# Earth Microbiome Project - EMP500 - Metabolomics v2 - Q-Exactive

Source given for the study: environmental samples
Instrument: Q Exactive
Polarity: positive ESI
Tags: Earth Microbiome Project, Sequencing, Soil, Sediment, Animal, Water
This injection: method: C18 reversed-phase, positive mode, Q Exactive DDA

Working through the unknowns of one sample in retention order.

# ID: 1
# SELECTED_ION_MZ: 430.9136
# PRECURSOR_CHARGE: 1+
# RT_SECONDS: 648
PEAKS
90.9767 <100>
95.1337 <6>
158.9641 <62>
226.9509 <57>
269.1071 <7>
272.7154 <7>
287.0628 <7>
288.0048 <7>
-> Reads as salt cluster ion (C6H6O12Na7+). Estimated probability 0.84.

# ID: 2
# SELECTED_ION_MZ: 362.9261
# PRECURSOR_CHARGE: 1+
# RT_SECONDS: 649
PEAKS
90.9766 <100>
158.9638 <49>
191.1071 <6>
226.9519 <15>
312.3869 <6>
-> Reads as inorganic or metal-containing ion. Estimated probability 0.80.

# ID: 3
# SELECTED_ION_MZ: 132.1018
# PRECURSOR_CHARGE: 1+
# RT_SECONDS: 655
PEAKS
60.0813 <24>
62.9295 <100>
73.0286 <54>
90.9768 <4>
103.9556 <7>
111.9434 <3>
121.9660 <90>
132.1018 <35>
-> Ion C6H14NO2+, likely [M]+ of C6H14NO2; structure open. Some main peaks are unassigned, so the spectrum may be mixed.

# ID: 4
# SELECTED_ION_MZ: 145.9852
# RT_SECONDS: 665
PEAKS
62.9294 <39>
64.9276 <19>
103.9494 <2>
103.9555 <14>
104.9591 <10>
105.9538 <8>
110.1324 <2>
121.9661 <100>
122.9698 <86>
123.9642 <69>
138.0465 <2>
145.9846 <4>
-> Reads as inorganic or metal-containing ion. Estimated probability 0.80.

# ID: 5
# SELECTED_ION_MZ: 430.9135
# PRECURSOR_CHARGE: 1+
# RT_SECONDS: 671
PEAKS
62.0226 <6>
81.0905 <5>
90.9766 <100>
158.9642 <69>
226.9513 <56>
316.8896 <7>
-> Reads as salt cluster ion (C6H6O12Na7+). Estimated probability 0.84.

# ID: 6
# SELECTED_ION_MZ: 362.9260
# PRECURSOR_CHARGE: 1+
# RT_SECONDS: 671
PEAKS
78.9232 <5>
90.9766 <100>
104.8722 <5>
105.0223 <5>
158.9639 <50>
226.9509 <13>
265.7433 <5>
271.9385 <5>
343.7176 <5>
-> Reads as salt cluster ion (C5H5O10Na6+). Estimated probability 0.94.

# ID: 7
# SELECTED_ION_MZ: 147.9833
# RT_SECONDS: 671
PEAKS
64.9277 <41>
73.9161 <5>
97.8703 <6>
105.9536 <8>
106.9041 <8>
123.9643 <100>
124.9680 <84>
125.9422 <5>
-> Reads as inorganic or metal-containing ion. Estimated probability 0.80.

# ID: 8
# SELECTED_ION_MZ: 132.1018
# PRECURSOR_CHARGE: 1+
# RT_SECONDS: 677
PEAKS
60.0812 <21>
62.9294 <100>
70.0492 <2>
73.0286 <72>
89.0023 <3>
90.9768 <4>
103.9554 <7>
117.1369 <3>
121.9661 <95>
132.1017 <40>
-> Ion C6H14NO2+, likely [M]+ of C6H14NO2; structure open. Some main peaks are unassigned, so the spectrum may be mixed.

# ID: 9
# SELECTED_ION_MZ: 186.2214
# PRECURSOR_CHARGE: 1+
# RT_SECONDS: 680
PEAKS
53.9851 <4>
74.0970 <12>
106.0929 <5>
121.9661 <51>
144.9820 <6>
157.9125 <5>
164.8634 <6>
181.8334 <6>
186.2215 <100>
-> Ion formula C12H28N+; adduct and structure open.

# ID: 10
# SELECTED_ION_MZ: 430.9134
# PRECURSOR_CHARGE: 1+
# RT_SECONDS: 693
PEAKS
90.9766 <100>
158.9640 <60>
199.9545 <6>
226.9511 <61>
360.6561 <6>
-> Reads as salt cluster ion (C6H6O12Na7+). Estimated probability 0.84.

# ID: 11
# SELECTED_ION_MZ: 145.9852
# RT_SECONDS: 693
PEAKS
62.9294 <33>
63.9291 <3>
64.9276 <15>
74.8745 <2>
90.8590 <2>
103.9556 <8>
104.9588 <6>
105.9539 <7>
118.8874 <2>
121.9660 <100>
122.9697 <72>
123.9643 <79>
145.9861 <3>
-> Reads as inorganic or metal-containing ion. Estimated probability 0.80.

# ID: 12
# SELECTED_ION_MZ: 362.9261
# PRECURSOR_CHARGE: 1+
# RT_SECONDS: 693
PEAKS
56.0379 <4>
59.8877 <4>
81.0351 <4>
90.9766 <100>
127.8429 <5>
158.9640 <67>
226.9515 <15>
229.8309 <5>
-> Reads as salt cluster ion (C5H5O10Na6+). Estimated probability 0.94.

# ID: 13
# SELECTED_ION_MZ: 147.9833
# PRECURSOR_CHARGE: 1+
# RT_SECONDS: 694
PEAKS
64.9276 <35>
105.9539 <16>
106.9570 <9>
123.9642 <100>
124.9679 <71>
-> Reads as inorganic or metal-containing ion. Estimated probability 0.80.

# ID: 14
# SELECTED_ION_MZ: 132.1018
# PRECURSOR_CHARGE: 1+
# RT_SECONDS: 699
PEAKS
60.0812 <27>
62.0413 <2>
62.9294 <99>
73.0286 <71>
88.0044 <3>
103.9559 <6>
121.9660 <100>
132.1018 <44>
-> Ion C6H14NO2+, likely [M]+ of C6H14NO2; structure open. Some main peaks are unassigned, so the spectrum may be mixed.

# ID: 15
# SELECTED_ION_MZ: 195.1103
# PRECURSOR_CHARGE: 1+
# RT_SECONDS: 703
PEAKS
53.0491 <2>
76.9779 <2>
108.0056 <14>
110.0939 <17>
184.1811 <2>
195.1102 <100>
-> Ion C8H16N2NaO2+, likely [M+Na]+ of C8H16N2O2; structure open. Class: Carboxylic acids and derivatives. Estimated probability 0.89.
Annotated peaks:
108.0056: C3H3NNaO2+ (C5H13N lost)
110.0939: C5H13NNa+ (C3H3NO2 lost)
195.1102: C8H16N2NaO2+ precursor
